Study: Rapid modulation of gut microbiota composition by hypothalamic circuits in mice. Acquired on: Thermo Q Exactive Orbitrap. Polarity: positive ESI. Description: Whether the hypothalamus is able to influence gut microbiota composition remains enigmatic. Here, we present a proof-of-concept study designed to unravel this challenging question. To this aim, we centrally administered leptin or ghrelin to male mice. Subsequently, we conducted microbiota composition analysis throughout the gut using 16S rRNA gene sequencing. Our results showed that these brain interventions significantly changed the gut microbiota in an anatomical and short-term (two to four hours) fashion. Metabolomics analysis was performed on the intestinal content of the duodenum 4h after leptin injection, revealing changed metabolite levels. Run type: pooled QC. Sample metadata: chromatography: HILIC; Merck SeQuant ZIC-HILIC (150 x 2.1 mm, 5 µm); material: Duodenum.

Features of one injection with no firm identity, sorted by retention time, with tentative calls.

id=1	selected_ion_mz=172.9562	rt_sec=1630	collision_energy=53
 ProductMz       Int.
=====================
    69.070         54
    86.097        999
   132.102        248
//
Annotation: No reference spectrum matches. No confident formula.

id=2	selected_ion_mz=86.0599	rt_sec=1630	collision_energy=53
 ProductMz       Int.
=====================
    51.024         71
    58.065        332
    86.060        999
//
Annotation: The ion is C4H8NO+. A better scan would help confirm this.
Peak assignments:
- 58.065 = C3H8N+
- 86.060 = C4H8NO+ precursor
Chance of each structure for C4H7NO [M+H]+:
- 1,3-dimethylaziridin-2-one, CC1C(=O)N1C 20%
- 3-ethylaziridin-2-one, CCC1NC1=O 4%
- none of these 76%

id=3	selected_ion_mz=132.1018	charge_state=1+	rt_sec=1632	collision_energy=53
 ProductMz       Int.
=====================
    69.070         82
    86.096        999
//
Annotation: C6H14NO2+; most likely C6H13NO2 as [M+H]+. No structure assigned. Likely class: Carboxylic acids and derivatives.
Peak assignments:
- 69.070 = C5H9+
- 86.096 = C5H12N+
Chance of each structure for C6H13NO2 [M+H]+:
- Leucine, CC(C)CC(N)C(=O)O 28%
- Isoleucine, CCC(C)C(N)C(=O)O 7%
- none of these 65%

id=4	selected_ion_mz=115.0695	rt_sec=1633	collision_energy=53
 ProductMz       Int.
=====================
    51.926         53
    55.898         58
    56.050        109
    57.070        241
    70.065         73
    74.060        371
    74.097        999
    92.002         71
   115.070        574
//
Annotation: Best ion formula, uncertain: C4H8N3O+. What was isolated is the M+1 isotope of that ion.

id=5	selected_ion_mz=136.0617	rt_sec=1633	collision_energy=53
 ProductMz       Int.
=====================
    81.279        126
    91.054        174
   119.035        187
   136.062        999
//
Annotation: The ion is C5H6N5+.

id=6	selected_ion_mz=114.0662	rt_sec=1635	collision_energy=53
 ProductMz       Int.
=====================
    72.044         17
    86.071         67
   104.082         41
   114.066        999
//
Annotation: [M+H]+ of C4H7N3O, probably Creatinine, CN1CC(=O)NC1=N.
Peak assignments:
- 72.044 = C3H6NO+
- 86.071 = C3H8N3+
- 114.066 = C4H8N3O+ precursor
Chance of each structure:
- Creatinine, CN1CC(=O)NC1=N as [M+H]+ 71%
- Creatine, CN(CC(=O)O)C(=N)N as [M+H-H2O]+ 5%
- none of these 24%

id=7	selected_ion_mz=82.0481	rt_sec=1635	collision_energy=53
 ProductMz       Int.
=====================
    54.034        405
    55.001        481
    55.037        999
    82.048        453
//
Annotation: The ion is C4H5N2+. What was isolated is the M+1 isotope of that ion.

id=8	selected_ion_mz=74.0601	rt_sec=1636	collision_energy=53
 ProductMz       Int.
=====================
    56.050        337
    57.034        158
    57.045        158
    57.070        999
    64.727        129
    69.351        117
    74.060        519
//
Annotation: C3H8NO+; most likely C3H7NO as [M+H]+. No structure assigned. The spectrum may be mixed.

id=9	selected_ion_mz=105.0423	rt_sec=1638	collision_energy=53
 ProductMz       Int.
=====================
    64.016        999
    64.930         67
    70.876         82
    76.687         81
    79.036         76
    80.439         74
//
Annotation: The ion is C4H6N2Na+. Another ion of the same compound would help confirm this.
Peak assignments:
- 64.016 = C2H3NNa+

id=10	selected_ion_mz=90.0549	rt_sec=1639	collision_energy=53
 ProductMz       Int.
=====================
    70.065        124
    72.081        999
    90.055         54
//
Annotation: Best ion formula, uncertain: C3H8NO2+. Some main peaks are unassigned, so the spectrum may be mixed.

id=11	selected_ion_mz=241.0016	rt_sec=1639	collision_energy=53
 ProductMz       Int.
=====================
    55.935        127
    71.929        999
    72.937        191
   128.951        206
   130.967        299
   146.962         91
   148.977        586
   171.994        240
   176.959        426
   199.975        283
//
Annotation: Likely inorganic or metal-containing ion.

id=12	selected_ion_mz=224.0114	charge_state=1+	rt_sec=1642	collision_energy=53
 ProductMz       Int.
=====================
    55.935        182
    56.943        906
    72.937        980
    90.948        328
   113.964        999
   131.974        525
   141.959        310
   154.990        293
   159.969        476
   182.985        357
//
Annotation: Likely inorganic or metal-containing ion.

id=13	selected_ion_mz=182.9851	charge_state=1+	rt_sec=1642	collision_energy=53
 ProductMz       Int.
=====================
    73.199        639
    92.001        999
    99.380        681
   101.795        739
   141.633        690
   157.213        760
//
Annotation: Likely inorganic or metal-containing ion. A better scan would help confirm this.

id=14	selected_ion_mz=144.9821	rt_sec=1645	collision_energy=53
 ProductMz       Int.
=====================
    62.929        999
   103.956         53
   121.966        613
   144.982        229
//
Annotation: Likely inorganic or metal-containing ion.

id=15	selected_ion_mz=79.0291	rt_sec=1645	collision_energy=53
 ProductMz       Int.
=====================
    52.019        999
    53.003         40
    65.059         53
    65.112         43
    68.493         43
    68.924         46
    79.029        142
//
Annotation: C4H3N2+; most likely C4H2N2 as [M+H]+. No structure assigned.
Peak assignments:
- 52.019 = C3H2N+
- 79.029 = C4H3N2+ precursor
Chance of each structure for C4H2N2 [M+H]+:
- fumaronitrile, N#CC=CC#N 13%
- none of these 87%

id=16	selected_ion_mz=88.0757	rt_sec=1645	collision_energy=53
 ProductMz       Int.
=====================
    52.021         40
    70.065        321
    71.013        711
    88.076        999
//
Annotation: C4H10NO+; most likely C4H9NO as [M+H]+. No structure assigned.

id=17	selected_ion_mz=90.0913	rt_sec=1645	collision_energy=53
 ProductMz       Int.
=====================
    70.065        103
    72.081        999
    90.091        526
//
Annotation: [M+H]+ of C4H11NO, probably Dimethylethanolamine, CN(C)CCO. Likely class: Organonitrogen compounds. The spectrum may be mixed.
Peak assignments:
- 72.081 = C4H10N+
- 90.091 = C4H12NO+ precursor
Chance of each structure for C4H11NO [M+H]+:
- Dimethylethanolamine, CN(C)CCO 77%
- none of these 23%

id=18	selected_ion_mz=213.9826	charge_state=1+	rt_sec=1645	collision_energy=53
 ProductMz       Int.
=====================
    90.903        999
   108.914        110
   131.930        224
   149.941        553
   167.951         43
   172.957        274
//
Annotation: Likely inorganic or metal-containing ion.

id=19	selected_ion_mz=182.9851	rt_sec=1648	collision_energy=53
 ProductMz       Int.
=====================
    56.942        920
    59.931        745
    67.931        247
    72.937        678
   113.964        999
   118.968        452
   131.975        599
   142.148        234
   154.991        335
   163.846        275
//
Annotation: Likely inorganic or metal-containing ion.

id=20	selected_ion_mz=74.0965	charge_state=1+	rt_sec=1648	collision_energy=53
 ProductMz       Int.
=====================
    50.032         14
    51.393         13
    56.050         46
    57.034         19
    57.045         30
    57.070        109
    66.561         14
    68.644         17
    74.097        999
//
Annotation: The ion is C4H12N+.

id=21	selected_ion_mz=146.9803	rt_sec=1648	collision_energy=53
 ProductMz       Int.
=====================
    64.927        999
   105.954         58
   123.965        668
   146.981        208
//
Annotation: Likely inorganic or metal-containing ion.

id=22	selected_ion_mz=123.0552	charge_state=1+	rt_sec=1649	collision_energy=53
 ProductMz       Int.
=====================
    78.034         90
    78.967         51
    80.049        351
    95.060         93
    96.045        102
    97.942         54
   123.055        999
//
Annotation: [M+H]+ of C6H6N2O; probably Nicotinamide, NC(=O)c1cccnc1 or a near isomer. Likely class: Pyridines and derivatives.
Peak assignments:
- 78.034 = C5H4N+
- 80.049 = C5H6N+
- 95.060 = C5H7N2+
- 96.045 = C5H6NO+
- 123.055 = C6H7N2O+ precursor
Chance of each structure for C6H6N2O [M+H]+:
- Nicotinamide, NC(=O)c1cccnc1 43%
- none of these 57%

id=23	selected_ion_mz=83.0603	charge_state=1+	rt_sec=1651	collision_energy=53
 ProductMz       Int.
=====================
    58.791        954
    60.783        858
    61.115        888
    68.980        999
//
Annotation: The ion is C4H7N2+. A better scan would help confirm this. Some main peaks are unassigned, so the spectrum may be mixed.

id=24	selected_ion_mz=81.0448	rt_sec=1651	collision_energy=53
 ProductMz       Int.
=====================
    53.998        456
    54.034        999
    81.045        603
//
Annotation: C4H5N2+; most likely C4H4N2 as [M+H]+. No structure assigned.
Peak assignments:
- 54.034 = C3H4N+
- 81.045 = C4H5N2+ precursor
Chance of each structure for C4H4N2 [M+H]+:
- Pyrimidine, c1cncnc1 29%
- Pyridazine, c1ccnnc1 7%
- Pyrazine, c1cnccn1 7%
- none of these 57%

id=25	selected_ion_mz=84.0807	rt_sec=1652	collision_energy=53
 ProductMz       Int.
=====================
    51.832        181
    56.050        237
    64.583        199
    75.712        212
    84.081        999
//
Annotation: The ion is C5H10N+. A better scan would help confirm this. The spectrum may be mixed.

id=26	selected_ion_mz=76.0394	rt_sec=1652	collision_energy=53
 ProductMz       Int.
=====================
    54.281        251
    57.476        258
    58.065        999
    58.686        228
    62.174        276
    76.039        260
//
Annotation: Best ion formula, uncertain: C2H6NO2+. A better scan would help confirm this. Some main peaks are unassigned, so the spectrum may be mixed.

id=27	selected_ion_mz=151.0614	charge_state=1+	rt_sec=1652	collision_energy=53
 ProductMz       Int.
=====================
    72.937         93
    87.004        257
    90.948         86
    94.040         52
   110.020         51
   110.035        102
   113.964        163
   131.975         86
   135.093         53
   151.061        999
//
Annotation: The ion is C6H7N4O+. A better scan would help confirm this.

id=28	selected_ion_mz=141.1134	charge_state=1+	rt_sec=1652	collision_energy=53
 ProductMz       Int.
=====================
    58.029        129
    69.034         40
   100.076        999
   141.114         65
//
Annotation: Best ion formula, uncertain: C6H13N4+.

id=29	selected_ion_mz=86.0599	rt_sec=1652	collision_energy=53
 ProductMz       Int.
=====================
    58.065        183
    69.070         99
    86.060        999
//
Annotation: C4H8NO+; most likely C4H7NO as [M+H]+. No structure assigned.
Peak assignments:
- 58.065 = C3H8N+
- 86.060 = C4H8NO+ precursor
Chance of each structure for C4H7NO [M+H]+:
- 2-Pyrrolidinone, OC1=NCCC1 7%
- 1-(aziridin-1-yl)ethanone, CC(=O)N1CC1 4%
- Methacrylamide, C=C(C)C(N)=O 3%
- cyclopropanecarboxamide, NC(=O)C1CC1 3%
- none of these 83%

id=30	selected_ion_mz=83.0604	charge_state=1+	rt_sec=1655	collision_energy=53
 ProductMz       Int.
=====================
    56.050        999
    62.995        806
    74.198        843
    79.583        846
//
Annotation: The ion is C4H7N2+. A better scan would help confirm this. Some main peaks are unassigned, so the spectrum may be mixed.

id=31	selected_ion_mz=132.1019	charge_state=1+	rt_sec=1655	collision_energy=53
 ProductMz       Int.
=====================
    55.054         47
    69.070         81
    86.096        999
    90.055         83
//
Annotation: [M+H]+ of C6H13NO2; a weak lead is Leucine, CC(C)CC(N)C(=O)O or something close to it. Likely class: Carboxylic acids and derivatives.
Peak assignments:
- 55.054 = C4H7+
- 69.070 = C5H9+
- 86.096 = C5H12N+
- 90.055 = C3H8NO2+
Chance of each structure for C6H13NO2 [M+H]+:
- Leucine, CC(C)CC(N)C(=O)O 39%
- Isoleucine, CCC(C)C(N)C(=O)O 10%
- none of these 51%

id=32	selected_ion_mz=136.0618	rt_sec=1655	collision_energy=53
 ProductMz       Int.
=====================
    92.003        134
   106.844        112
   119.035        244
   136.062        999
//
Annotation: The ion is C5H6N5+.

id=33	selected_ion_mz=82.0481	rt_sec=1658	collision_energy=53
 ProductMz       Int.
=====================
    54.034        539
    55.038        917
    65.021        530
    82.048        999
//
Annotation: The ion is C4H5N2+. What was isolated is the M+1 isotope of that ion.

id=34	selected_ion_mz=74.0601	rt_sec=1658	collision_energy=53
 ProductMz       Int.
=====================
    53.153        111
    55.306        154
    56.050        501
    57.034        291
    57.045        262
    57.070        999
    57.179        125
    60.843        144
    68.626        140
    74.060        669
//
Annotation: C3H8NO+; most likely C3H7NO as [M+H]+. No structure assigned. The spectrum may be mixed.
